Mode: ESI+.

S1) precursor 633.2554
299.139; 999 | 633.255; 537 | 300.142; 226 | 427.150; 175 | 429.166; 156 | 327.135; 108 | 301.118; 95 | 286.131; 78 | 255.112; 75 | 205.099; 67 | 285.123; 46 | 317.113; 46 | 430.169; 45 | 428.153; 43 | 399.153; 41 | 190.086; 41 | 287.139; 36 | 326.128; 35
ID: Tentative composition C33H37N4O9+. Retention time: 336 s.
Annotated peaks: 190.086 C11H12NO2+; 255.112 C15H15N2O2+; 285.123 C16H17N2O3+; 299.139 C17H19N2O3+; 301.118 C16H17N2O4+; 317.113 C16H17N2O5+; 327.135 C18H19N2O4+; 427.150 C22H23N2O7+; 429.166 C22H25N2O7+; 633.255 precursor

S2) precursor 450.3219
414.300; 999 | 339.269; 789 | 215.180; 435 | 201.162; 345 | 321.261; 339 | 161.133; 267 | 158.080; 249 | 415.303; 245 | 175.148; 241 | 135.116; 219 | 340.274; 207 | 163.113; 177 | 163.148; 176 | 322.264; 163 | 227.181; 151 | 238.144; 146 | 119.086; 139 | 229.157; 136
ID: [M+H]+ of C26H43NO5, probably Glycoursodeoxycholic acid, CC(CCC(=O)NCC(=O)O)C1CCC2C3C(O)CC4CC(O)CCC4(C)C3CCC12C. Likely class: Steroids and steroid derivatives. Retention time: 349 s.
Annotated peaks: 119.086 C9H11+; 135.116 C10H15+; 161.133 C12H17+; 163.113 C11H15O+; 163.148 C12H19+; 175.148 C13H19+; 215.180 C16H23+; 238.144 C13H20NO3+; 339.269 C24H35O+; 414.300 C26H40NO3+ (2 H2O lost)
Possible structures for C26H43NO5 [M+H]+ (probability): Glycoursodeoxycholic acid, CC(CCC(=O)NCC(=O)O)C1CCC2C3C(O)CC4CC(O)CCC4(C)C3CCC12C (0.82); glycodeoxycholic acid, CC(CCC(=O)NCC(=O)O)C1CCC2C3CCC4CC(O)CCC4(C)C3CC(O)C12C (0.03); not listed (0.15)

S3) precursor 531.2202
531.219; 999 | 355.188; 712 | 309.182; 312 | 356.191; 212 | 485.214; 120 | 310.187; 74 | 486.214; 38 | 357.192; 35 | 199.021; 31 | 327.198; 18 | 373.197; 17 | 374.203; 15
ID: Ion C26H36NaO10+, likely [M+Na]+ of C26H36O10; structure open. Retention time: 357 s.
Annotated peaks: 199.021 C6H8NaO6+; 309.182 C19H26NaO2+; 355.188 C20H28NaO4+; 531.219 precursor

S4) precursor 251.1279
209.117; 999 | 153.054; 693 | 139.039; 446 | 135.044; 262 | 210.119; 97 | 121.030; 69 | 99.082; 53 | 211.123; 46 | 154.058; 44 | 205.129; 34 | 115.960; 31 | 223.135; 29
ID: Tentative composition C14H19O4+. This spectrum alone may not be enough to confirm it. Retention time: 357 s.
Annotated peaks: 121.030 C7H5O2+; 135.044 C8H7O2+; 139.039 C7H7O3+; 153.054 C8H9O3+ (C6H10O lost); 209.117 C12H17O3+ (C2H2O lost)

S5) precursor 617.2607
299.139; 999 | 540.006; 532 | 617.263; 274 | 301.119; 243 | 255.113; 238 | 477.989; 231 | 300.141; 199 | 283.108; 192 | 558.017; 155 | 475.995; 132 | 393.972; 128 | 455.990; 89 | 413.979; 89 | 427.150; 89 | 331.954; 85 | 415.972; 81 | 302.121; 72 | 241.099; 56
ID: Ion C33H37N4O8+, likely [M+H]+ of C33H36N4O8; structure open. Likely class: Tetrapyrroles and derivatives. Retention time: 359 s.
Annotated peaks: 255.113 C15H15N2O2+; 283.108 C16H15N2O3+; 299.139 C17H19N2O3+; 301.119 C16H17N2O4+; 427.150 C22H23N2O7+; 617.263 precursor

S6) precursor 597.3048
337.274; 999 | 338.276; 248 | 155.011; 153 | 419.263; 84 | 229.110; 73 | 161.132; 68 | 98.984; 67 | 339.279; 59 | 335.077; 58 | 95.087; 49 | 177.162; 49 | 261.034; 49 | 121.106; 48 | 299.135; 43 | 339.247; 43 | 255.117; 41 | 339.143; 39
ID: A weak lead: LPI 18:2, C27H49O12P, [M+H]+. Retention time: 396 s.
Annotated peaks: 98.984 H4O4P+; 155.011 C3H8O5P+; 255.117 C20H15+; 337.274 C21H37O3+

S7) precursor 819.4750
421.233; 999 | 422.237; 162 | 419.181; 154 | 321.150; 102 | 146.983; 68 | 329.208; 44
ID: Tentative composition C36H78NaO14P2+. Retention time: 440 s.
Annotated peaks: 321.150 C21H21O3+; 421.233 C18H39NaO7P+

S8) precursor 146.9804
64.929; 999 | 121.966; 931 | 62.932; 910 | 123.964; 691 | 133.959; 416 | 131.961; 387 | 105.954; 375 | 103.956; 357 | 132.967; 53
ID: Likely inorganic or metal-containing ion. Retention time: 445 s.

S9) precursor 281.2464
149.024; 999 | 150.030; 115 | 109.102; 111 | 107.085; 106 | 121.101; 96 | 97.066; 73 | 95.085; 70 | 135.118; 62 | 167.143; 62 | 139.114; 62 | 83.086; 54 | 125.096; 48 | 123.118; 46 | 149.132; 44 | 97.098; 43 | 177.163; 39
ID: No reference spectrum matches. No confident formula. By mass alone: 167.143 C11H19O+, 109.102 C8H13+. Retention time: 450 s.

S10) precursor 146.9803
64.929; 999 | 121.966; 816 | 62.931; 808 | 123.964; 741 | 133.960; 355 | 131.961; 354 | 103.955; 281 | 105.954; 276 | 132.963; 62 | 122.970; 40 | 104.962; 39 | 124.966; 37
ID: Likely inorganic or metal-containing ion. Retention time: 478 s.

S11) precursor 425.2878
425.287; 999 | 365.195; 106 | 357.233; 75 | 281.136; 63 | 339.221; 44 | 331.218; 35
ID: Tentative composition C22H42NaO6+. This scan alone may not settle the call. Retention time: 483 s.

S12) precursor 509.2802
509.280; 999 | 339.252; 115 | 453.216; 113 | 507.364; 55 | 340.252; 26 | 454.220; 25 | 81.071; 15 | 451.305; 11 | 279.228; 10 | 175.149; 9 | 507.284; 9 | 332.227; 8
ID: Tentative composition C29H43NaO4P+. This ion alone may not settle the call. Retention time: 491 s.

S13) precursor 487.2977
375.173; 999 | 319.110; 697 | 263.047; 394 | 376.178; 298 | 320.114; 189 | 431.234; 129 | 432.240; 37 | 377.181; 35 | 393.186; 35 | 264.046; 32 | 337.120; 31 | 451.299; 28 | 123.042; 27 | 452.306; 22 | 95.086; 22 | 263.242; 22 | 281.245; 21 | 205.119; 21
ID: Tentatively CC(C)(C)c1cc2c(c(C(C)(C)C)c1)OP(=O)(O)Oc1c(cc(C(C)(C)C)cc1C(C)(C)C)C2 (C29H43O4P, [M+H]+). Likely class: Organic phosphoric acids and derivatives. Retention time: 493 s.
Annotated peaks: 263.047 C13H12O4P+; 319.110 C17H20O4P+; 375.173 C21H28O4P+; 431.234 C25H36O4P+ (C4H8 lost)
Possible structures for C29H43O4P [M+H]+ (probability): CC(C)(C)c1cc2c(c(C(C)(C)C)c1)OP(=O)(O)Oc1c(cc(C(C)(C)C)cc1C(C)(C)C)C2 (0.52); CC(C)(C)c1ccc2c(C(C)(C)C)c1Cc1c(C(C)(C)C)ccc(c1C(C)(C)C)OP(=O)(O)O2 (0.04); COP1(=O)Oc2c(cc(C(C)(C)C)cc2C(C)(C)C)-c2cc(C(C)(C)C)cc(C(C)(C)C)c2O1 (0.04); CC(C)(C)c1cc2c(c(C(C)(C)C)c1)Cc1c(cc(C(C)(C)C)cc1C(C)(C)C)OP(=O)(O)O2 (0.04); not listed (0.36)

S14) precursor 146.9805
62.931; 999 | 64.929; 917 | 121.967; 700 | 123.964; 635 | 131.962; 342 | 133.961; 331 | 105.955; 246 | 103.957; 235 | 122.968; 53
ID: Likely inorganic or metal-containing ion. Retention time: 509 s.

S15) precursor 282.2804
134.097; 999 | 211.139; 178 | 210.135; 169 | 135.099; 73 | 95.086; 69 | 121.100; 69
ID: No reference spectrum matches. No confident formula. By mass alone: 95.086 C7H11+. Retention time: 530 s.

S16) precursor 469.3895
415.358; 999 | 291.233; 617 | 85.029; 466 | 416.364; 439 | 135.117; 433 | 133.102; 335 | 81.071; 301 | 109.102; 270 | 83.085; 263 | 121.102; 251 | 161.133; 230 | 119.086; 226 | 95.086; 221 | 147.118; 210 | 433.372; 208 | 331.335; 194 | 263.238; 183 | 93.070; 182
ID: Tentative composition C28H53O5+. This scan alone may not settle the call. Retention time: 537 s.
Annotated peaks: 81.071 C6H9+; 83.085 C6H11+; 85.029 C4H5O2+; 93.070 C7H9+; 95.086 C7H11+; 109.102 C8H13+; 119.086 C9H11+; 121.102 C9H13+; 133.102 C10H13+; 135.117 C10H15+; 147.118 C11H15+; 161.133 C12H17+; 415.358 C28H47O2+ (3 H2O lost)

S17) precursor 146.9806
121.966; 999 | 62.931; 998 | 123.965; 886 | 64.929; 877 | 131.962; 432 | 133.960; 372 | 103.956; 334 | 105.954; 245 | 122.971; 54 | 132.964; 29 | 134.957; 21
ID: Likely inorganic or metal-containing ion. Retention time: 539 s.

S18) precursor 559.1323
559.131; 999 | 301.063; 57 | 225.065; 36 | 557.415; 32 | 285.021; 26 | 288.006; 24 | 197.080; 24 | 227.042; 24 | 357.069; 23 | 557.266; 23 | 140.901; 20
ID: Likely siloxane background ion. This scan alone may not settle the call. Retention time: 539 s.

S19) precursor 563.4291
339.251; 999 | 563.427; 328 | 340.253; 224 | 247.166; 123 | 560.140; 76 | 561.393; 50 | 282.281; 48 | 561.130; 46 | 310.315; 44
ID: Ion C32H60NaO6+, likely [M+Na]+ of C32H60O6; structure open. This scan alone may not settle the call. Retention time: 543 s.
Annotated peaks: 247.166 C14H24NaO2+; 339.251 C18H36NaO4+; 563.427 precursor

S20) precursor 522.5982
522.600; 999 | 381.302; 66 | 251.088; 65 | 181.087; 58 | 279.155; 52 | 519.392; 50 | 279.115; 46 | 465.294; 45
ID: The ion is C36H76N+. This scan alone may not settle the call. Retention time: 546 s.

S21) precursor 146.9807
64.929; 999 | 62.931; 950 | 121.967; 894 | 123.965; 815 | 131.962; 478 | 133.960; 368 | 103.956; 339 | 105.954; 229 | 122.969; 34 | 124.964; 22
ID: Likely inorganic or metal-containing ion. Retention time: 572 s.

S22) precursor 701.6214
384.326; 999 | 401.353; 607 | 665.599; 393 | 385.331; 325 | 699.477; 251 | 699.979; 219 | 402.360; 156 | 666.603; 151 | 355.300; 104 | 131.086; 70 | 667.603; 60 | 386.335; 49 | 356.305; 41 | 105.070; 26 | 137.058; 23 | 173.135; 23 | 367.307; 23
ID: Tentative composition C44H81N2O4+. Likely class: Fatty Acyls. Retention time: 575 s.
Annotated peaks: 131.086 C10H11+; 355.300 C25H39O+; 384.326 C26H42NO+; 401.353 C26H45N2O+; 402.360 C26H46N2O+•; 665.599 C44H77N2O2+ (2 H2O lost)
Possible structures for C44H80N2O4 [M+H]+ (probability): CCCCCCC(O)CCCCCCCCCCC(=O)NCc1cccc(CNC(=O)CCCCCCCCCCC(O)CCCCCC)c1 (0.28); CCCCCCC(O)CCCCCCCCCCC(=O)NCc1ccc(CNC(=O)CCCCCCCCCCC(O)CCCCCC)cc1 (0.17); CCCCCCCC(O)CCCCCCCCCC(=O)NCc1cccc(CNC(=O)CCCCCCCCCC(O)CCCCCCC)c1 (0.03); not listed (0.52)

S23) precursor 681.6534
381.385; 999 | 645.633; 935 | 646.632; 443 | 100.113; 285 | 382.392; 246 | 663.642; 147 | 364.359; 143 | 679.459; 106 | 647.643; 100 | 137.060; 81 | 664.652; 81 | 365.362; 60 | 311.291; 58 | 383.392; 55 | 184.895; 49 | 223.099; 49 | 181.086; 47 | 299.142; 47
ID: Tentatively CCCCCCC(O)CCCCCCCCCCC(=O)NCCCCCCNC(=O)CCCCCCCCCCC(O)CCCCCC or a related isomer (C42H84N2O4, [M+H]+). Likely class: Fatty Acyls. Retention time: 578 s.
Annotated peaks: 100.113 C6H14N+; 137.060 C8H9O2+; 181.086 C10H13O3+; 364.359 C24H46NO+; 381.385 C24H49N2O+; 663.642 C42H83N2O3+ (H2O lost)
Possible structures for C42H84N2O4 [M+H]+ (probability): CCCCCCC(O)CCCCCCCCCCC(=O)NCCCCCCNC(=O)CCCCCCCCCCC(O)CCCCCC (0.51); CCCCCCCCC(O)CCCCCCCCC(=O)NCCCCCCNC(=O)CCCCCCCCC(O)CCCCCCCC (0.04); not listed (0.45)

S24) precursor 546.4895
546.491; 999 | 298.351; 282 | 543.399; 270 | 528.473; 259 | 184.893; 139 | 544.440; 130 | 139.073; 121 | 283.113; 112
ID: Tentative composition C35H64NO3+. This scan alone may not settle the call. Retention time: 578 s.

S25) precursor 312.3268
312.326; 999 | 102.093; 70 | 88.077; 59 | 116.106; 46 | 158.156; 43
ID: Tentative composition C20H42NO+. Retention time: 580 s.

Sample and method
Source: Homo sapiens
Mass spectrometer: maXis
Preparation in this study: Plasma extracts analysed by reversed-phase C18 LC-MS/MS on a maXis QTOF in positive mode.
Material: blood plasma
Method: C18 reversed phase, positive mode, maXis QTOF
Study: ONR - Human-Plasma - QTOF
